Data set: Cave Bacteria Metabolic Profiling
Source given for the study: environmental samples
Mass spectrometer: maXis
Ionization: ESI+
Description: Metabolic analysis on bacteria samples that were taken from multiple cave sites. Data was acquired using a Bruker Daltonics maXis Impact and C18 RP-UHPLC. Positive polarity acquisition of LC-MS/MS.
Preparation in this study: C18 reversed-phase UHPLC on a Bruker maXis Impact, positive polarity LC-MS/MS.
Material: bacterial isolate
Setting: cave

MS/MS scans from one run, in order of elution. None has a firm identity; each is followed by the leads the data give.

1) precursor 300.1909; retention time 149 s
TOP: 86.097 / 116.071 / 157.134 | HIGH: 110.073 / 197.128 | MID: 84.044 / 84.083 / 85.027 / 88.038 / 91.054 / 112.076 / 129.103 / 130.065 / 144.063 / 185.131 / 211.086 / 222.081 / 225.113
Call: Ion C14H26N3O4+, likely [M+H]+ of C14H25N3O4; structure open. Class: Carboxylic acids and derivatives. This scan alone may not settle the call.
Candidates for C14H25N3O4 [M+H]+, with the chance of each: Ala-Ile-Pro, CCC(C)C(NC(=O)C(C)N)C(=O)N1CCCC1C(=O)O 0.10; Ala-Leu-Pro, CC(C)CC(NC(=O)C(C)N)C(=O)N1CCCC1C(=O)O 0.08; none of these 0.82

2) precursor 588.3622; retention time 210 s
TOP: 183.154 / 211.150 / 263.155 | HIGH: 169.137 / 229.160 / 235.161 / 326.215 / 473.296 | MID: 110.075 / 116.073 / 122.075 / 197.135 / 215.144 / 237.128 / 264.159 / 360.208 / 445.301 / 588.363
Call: Ion formula probably C27H50N5O9+. Another ion of the same compound would help confirm this.

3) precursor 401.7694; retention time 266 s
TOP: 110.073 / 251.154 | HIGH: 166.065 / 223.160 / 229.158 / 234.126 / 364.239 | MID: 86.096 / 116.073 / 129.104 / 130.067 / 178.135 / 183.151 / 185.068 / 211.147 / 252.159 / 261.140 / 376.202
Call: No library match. Formula: undetermined. Fragments with one fitting formula: 86.096 C5H12N+.

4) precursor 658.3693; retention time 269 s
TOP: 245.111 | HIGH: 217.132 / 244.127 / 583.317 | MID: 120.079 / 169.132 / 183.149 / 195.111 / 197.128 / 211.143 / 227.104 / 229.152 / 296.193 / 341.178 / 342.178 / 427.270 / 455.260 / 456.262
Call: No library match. Formula: undetermined.

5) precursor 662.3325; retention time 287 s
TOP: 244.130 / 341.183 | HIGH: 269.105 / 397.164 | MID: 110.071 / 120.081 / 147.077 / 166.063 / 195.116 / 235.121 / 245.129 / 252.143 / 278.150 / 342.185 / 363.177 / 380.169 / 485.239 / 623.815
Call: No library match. Formula: undetermined.

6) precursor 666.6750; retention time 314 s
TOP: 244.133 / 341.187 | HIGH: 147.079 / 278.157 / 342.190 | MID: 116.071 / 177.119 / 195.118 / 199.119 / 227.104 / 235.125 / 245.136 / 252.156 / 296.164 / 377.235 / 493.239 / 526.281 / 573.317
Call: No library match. Ranked ion formulas (unconfirmed): C43H88NO3+ 0.61. If right, neutral C43H87NO3, [M+H]+. Fragments with one fitting formula: 116.071 C5H10NO2+.

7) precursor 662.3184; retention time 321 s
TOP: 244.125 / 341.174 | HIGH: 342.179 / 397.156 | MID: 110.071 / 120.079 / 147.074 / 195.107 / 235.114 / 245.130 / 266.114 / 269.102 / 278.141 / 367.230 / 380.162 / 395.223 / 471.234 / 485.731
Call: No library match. Formula: undetermined.

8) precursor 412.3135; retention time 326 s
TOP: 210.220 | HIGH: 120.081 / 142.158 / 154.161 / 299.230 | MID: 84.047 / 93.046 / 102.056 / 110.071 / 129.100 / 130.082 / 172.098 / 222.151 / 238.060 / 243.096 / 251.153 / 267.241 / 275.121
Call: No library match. Formula: undetermined. Fragments with one fitting formula: 142.158 C9H20N+, 102.056 C4H8NO2+.

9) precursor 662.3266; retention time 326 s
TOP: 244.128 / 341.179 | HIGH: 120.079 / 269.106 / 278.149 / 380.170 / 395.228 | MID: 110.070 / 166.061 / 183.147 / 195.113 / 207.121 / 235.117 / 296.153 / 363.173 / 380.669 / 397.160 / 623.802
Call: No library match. Formula: undetermined.

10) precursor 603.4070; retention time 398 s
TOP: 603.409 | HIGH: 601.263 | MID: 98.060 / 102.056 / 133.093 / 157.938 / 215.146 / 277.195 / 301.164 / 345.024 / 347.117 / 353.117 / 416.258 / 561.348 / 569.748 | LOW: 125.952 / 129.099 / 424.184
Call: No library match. Formula: undetermined. Fragments with one fitting formula: 102.056 C4H8NO2+.

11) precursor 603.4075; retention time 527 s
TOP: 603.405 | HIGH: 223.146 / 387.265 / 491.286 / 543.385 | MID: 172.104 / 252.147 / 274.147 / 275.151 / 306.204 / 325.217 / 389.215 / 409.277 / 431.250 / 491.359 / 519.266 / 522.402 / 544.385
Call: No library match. Formula: undetermined. Losses from the precursor: C2H4O2 to 543.385.
